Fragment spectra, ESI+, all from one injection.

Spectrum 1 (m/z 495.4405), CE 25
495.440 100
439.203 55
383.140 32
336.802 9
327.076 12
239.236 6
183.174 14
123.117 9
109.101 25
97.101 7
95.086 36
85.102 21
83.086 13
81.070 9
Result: Low-mass fragments fit 123.117 C9H15+, 109.101 C8H13+, 97.101 C7H13+, 95.086 C7H11+, 85.102 C6H13+, 83.086 C6H11+, 81.070 C6H9+. Formula: undetermined. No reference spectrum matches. tR 21.3 min.

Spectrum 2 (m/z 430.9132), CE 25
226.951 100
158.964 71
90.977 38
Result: Likely inorganic or metal-containing ion. Confidence 0.80. tR 21.4 min.

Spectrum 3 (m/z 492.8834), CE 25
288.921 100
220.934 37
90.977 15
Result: Likely inorganic or metal-containing ion. Confidence 0.80. tR 21.4 min.

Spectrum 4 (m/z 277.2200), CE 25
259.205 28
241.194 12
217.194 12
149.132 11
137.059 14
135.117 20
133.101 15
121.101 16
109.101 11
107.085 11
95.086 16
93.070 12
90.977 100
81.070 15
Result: Formula: undetermined. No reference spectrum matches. tR 21.4 min.

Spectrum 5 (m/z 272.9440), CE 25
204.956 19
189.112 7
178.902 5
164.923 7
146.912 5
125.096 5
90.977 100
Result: Likely inorganic or metal-containing ion. Confidence 0.80. tR 21.4 min.

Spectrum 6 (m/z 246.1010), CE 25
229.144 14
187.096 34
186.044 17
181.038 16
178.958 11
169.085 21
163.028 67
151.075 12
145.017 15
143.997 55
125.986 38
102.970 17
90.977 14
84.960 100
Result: Reads as calcium adduct ion (CaC9H20NO4+). Confidence 0.85. tR 21.4 min.

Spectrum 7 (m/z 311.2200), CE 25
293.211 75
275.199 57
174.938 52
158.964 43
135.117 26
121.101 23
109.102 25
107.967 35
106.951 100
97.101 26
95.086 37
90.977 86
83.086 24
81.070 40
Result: Losses from the precursor: H2O to 293.211, 2 H2O to 275.199. Tentative composition C18H31O4+. Confidence 0.71. The spectrum may be mixed. tR 21.4 min.

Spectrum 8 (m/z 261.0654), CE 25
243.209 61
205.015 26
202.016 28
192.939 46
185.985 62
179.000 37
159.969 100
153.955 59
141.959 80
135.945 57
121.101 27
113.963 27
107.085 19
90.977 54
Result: Reads as iron adduct ion (FeC9H19NO4+). Confidence 0.81. The spectrum may be mixed. tR 21.4 min.

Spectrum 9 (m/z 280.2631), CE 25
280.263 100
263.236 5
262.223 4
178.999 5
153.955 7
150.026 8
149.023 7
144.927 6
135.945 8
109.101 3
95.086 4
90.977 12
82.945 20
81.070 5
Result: Tentative composition C18H34NO+. This spectrum alone may not be enough to confirm it. The spectrum may be mixed. tR 21.4 min.

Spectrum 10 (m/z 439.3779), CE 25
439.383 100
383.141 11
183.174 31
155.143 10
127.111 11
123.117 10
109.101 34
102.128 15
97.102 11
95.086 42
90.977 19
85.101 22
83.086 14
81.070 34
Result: Low-mass fragments fit 127.111 C8H15O+, 109.101 C8H13+, 102.128 C6H16N+, 97.102 C7H13+, 95.086 C7H11+, 85.101 C6H13+, 83.086 C6H11+, 81.070 C6H9+. Formula: undetermined. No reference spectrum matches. tR 21.5 min.

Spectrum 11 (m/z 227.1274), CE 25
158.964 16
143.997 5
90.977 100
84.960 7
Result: Tentative composition C12H19O4+. Possibly formed in the source. Some main peaks are unassigned, so the spectrum may be mixed. The spectrum may be mixed. tR 21.5 min.

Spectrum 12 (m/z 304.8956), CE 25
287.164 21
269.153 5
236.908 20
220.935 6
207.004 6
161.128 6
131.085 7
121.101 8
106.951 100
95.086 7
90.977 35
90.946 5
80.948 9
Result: Likely inorganic or metal-containing ion. Confidence 0.80. tR 21.5 min.

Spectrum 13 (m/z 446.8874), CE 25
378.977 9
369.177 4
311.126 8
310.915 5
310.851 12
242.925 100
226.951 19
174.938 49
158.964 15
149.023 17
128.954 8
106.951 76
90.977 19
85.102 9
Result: Likely inorganic or metal-containing ion. Confidence 0.80. tR 21.5 min.

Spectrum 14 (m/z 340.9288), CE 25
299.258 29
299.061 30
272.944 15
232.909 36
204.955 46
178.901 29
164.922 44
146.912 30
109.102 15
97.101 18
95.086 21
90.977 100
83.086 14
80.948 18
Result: Low-mass fragments fit 109.102 C8H13+, 97.101 C7H13+, 95.086 C7H11+, 83.086 C6H11+. Formula: undetermined. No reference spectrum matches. The spectrum may be mixed. tR 21.5 min.

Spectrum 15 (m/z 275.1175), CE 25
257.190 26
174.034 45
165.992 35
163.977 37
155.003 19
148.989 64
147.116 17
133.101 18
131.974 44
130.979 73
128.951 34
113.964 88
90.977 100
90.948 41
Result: Reads as iron adduct ion (FeC11H25NO3+). Confidence 0.83. The spectrum may be mixed. tR 21.5 min.

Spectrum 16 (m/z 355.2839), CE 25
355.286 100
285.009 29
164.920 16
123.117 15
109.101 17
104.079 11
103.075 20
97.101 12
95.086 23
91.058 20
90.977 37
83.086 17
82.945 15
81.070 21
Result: Tentative composition C21H39O4+. This scan alone may not settle the call. Confidence 0.75. tR 21.5 min.

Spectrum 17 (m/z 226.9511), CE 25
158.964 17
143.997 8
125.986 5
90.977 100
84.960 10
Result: Likely inorganic or metal-containing ion. Confidence 0.80. tR 21.5 min.

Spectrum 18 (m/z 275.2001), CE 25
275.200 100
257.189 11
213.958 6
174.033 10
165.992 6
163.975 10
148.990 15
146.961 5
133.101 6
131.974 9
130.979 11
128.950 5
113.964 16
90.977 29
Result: Losses from the precursor: H2O to 257.189. Tentative composition C18H27O2+. The spectrum may be mixed. tR 21.6 min.

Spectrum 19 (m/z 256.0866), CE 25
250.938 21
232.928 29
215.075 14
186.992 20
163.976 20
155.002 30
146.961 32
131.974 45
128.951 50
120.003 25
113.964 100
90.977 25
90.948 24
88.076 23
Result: Reads as iron adduct ion (FeC10H20N2O2+). Confidence 0.81. The spectrum may be mixed. tR 21.6 min.

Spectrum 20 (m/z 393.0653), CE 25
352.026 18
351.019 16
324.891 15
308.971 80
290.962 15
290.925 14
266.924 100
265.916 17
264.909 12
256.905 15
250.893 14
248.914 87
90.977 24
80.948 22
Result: Likely inorganic or metal-containing ion. Confidence 0.80. tR 21.6 min.

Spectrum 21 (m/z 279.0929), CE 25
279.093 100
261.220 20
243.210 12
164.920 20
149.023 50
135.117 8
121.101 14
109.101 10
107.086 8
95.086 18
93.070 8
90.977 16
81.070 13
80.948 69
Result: Formula: undetermined. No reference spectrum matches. The spectrum may be mixed. tR 21.6 min.

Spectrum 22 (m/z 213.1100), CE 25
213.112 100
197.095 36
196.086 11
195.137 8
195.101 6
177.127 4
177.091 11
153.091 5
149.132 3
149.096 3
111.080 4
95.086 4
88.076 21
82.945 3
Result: Low-mass fragments fit 111.080 C7H11O+, 88.076 C4H10NO+. Formula: undetermined. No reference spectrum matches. tR 21.6 min.

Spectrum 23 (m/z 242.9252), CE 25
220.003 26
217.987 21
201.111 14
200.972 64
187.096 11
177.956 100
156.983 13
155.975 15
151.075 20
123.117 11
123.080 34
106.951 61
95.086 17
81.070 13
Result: Formula: undetermined. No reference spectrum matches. The spectrum may be mixed. tR 21.6 min.

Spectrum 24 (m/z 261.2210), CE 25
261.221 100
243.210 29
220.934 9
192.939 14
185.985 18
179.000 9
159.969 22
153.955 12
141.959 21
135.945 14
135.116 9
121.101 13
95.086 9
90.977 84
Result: Losses from the precursor: H2O to 243.210. Composition C18H29O+; not identified further. Possibly formed in the source. The spectrum may be mixed. tR 21.7 min.

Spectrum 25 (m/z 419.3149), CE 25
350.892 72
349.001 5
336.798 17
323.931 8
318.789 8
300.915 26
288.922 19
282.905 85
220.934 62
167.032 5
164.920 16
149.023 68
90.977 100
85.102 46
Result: Composition C26H43O4+; not identified further. Some main peaks are unassigned, so the spectrum may be mixed. The spectrum may be mixed. tR 21.7 min.

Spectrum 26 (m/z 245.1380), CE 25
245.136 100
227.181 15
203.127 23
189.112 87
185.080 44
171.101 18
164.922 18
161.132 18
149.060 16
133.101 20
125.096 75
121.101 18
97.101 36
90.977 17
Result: Low-mass fragments fit 125.096 C8H13O+, 121.101 C9H13+, 97.101 C7H13+. Formula: undetermined. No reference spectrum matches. The spectrum may be mixed. tR 21.7 min.

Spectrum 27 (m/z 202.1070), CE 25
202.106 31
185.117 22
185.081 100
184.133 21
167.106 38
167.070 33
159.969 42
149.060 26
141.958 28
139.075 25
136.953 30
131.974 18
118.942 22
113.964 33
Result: Losses from the precursor: NH3 to 185.081, H2O + NH3 to 167.070. Composition C9H16NO4+; not identified further. tR 21.7 min.

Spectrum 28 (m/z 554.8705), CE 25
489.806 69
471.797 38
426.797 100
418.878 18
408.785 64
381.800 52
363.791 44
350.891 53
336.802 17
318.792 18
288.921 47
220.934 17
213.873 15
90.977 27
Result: Likely inorganic or metal-containing ion. Confidence 0.80. tR 21.8 min.

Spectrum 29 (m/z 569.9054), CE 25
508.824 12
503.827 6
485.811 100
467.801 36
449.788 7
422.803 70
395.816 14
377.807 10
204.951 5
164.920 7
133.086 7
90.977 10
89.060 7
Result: Likely inorganic or metal-containing ion. Confidence 0.80. tR 21.8 min.

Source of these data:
Organism: Homo sapiens
Instrument: ABI Sciex 6600 TripleTOF
Genotype: wild type
Material: Cultured cells
Strain: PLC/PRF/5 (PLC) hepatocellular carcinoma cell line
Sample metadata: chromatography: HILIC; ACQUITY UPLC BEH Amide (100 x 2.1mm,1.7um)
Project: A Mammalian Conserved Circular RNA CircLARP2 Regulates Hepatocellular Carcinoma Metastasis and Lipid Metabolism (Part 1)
